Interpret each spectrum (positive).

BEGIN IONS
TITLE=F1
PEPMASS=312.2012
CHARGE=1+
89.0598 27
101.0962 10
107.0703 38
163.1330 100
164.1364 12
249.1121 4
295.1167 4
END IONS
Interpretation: By mass alone: 163.1330 C8H19O3+, 107.0703 C4H11O3+, 89.0598 C4H9O2+. Eluted at 4.6 min.

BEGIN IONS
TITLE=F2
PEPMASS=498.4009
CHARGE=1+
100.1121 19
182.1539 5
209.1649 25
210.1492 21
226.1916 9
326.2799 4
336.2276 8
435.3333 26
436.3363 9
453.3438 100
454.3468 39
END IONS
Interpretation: By mass alone: 100.1121 C6H14N+. Eluted at 4.6 min.

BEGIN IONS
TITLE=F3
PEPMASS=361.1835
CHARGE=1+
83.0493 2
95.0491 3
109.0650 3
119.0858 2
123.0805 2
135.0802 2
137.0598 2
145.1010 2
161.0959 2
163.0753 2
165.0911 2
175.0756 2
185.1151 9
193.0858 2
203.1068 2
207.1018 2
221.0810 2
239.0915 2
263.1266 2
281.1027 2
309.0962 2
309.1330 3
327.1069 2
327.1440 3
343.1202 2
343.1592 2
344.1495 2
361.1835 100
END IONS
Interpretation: By mass alone: 145.1010 C11H13+, 119.0858 C9H11+. Eluted at 4.6 min.

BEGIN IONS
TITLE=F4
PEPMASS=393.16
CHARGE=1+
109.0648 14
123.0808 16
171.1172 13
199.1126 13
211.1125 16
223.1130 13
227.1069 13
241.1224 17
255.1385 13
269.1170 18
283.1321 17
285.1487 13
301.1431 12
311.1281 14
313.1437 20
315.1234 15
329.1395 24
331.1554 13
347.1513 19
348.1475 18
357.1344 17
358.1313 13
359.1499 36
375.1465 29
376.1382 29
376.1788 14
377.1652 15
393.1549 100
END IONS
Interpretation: Reads as metal adduct ion. Estimated probability 0.64. Eluted at 4.6 min.

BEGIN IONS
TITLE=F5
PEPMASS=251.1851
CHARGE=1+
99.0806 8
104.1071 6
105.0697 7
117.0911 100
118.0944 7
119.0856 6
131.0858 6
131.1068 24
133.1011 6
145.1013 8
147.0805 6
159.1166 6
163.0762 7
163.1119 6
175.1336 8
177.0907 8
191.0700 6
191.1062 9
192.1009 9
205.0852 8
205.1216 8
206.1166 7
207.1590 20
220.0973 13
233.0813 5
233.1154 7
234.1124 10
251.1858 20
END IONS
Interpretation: By mass alone: 104.1071 C5H14NO+. Eluted at 4.6 min.

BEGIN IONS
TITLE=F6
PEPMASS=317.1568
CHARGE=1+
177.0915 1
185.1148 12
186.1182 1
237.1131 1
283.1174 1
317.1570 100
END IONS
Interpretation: Not annotated. Eluted at 4.7 min.

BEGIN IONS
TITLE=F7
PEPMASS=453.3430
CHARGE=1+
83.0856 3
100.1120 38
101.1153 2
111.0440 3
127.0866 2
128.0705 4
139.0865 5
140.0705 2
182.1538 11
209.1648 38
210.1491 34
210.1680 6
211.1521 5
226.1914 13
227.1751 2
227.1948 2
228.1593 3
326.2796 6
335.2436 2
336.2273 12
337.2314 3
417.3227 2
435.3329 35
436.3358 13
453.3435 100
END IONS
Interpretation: By mass alone: 100.1120 C6H14N+, 83.0856 C6H11+. Eluted at 4.7 min.

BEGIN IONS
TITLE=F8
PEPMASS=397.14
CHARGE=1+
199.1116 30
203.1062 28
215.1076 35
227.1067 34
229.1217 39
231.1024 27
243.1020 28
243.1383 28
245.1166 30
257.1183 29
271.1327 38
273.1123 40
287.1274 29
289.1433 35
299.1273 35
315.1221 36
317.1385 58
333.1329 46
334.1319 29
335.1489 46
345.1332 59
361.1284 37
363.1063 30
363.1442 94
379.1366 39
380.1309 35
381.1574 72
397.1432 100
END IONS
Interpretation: Reads as metal adduct ion. Estimated probability 0.70. Eluted at 4.7 min.

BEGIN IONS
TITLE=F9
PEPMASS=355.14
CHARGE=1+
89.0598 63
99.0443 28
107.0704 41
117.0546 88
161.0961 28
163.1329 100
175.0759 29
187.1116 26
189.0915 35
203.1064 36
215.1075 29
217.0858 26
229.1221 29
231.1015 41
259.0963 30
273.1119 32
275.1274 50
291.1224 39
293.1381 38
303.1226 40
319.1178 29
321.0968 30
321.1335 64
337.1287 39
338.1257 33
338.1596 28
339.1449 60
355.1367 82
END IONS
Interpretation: By mass alone: 163.1329 C8H19O3+, 117.0546 C5H9O3+, 107.0704 C4H11O3+, 89.0598 C4H9O2+. Eluted at 4.7 min.

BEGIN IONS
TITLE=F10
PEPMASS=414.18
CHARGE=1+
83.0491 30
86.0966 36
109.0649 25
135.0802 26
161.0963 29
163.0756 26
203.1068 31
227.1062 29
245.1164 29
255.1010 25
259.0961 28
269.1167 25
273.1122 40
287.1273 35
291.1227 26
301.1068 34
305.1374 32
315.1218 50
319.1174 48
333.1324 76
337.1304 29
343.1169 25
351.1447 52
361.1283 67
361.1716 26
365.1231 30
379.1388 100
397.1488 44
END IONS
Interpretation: Reads as metal adduct ion. Estimated probability 0.74. Eluted at 4.7 min.

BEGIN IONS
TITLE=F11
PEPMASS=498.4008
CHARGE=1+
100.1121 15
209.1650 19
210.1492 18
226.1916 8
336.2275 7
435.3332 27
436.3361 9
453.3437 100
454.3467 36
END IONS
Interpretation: By mass alone: 100.1121 C6H14N+. Eluted at 4.7 min.

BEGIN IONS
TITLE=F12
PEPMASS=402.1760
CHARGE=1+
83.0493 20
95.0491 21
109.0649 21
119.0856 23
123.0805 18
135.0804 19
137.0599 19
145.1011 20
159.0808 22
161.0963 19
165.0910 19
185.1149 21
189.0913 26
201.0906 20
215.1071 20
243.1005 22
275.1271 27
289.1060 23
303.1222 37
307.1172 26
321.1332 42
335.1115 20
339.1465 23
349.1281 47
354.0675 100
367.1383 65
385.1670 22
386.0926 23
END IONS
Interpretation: By mass alone: 145.1011 C11H13+, 119.0856 C9H11+. Eluted at 4.7 min.

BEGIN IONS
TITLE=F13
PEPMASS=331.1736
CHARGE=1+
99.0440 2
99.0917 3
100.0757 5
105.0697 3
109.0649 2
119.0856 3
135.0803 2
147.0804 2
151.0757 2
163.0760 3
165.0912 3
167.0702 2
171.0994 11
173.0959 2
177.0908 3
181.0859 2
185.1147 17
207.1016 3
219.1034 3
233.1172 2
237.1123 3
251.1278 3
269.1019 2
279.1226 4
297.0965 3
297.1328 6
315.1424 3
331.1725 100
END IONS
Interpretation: By mass alone: 119.0856 C9H11+, 105.0697 C8H9+, 99.0917 C5H11N2+. Eluted at 4.7 min.

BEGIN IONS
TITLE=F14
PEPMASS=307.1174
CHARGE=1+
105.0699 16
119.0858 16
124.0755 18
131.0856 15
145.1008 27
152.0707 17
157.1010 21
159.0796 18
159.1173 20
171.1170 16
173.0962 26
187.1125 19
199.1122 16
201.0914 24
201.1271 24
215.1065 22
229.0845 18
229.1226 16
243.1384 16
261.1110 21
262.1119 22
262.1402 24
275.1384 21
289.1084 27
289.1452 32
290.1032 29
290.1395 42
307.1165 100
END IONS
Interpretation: Reads as calcium adduct ion (CaC13H24O4Na+). Estimated probability 0.55. Eluted at 4.7 min.

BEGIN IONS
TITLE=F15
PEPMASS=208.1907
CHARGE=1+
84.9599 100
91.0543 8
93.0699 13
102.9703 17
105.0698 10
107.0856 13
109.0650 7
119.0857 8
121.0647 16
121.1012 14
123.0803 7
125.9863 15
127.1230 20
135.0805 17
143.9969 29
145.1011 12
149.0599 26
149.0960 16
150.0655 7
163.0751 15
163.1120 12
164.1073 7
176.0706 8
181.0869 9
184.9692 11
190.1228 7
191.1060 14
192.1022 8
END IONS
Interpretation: Reads as inorganic or metal-containing ion. This scan alone may not settle the call. Estimated probability 0.73. Eluted at 4.8 min.

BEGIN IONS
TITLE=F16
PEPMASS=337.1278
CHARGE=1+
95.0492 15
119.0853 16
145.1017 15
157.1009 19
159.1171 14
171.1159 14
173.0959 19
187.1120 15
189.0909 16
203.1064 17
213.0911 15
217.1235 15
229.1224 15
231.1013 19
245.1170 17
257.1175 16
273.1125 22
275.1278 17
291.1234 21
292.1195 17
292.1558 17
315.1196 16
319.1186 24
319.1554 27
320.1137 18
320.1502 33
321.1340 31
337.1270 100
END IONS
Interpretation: Reads as calcium adduct ion (CaC14H23N3O4+). Estimated probability 0.70. Eluted at 4.8 min.

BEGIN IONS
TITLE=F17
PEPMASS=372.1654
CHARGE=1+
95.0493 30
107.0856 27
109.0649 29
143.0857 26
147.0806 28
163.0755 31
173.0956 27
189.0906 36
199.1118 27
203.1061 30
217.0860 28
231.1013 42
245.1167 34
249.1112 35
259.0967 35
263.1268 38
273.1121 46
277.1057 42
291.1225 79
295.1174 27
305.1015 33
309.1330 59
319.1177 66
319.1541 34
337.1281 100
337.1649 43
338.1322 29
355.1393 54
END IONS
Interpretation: By mass alone: 143.0857 C11H11+, 107.0856 C8H11+. Eluted at 4.8 min.

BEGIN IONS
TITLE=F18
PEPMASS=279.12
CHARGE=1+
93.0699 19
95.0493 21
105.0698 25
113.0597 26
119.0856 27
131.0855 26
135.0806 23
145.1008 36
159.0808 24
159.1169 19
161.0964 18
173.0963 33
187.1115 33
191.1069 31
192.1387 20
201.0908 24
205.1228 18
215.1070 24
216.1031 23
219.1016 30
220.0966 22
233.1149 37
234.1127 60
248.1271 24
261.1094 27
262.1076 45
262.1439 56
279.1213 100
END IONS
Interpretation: By mass alone: 119.0856 C9H11+, 105.0698 C8H9+, 93.0699 C7H9+. Eluted at 4.8 min.

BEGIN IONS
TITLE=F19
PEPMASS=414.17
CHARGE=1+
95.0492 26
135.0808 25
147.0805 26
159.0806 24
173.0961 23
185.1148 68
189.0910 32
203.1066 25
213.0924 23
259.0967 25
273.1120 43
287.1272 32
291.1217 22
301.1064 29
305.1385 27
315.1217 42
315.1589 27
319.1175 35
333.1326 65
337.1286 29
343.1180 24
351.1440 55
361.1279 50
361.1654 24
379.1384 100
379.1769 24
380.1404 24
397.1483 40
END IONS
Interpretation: Reads as metal adduct ion. Estimated probability 0.61. Eluted at 4.8 min.

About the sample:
Source given for the study: environmental samples
Instrument: Q Exactive
Preparation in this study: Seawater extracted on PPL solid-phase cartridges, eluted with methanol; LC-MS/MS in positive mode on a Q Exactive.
Extract: PPL solid-phase extraction
Method: positive mode
Material: seawater dissolved organic matter
Data set: Marine DOM Hawaii K-Bay Survey
Keywords: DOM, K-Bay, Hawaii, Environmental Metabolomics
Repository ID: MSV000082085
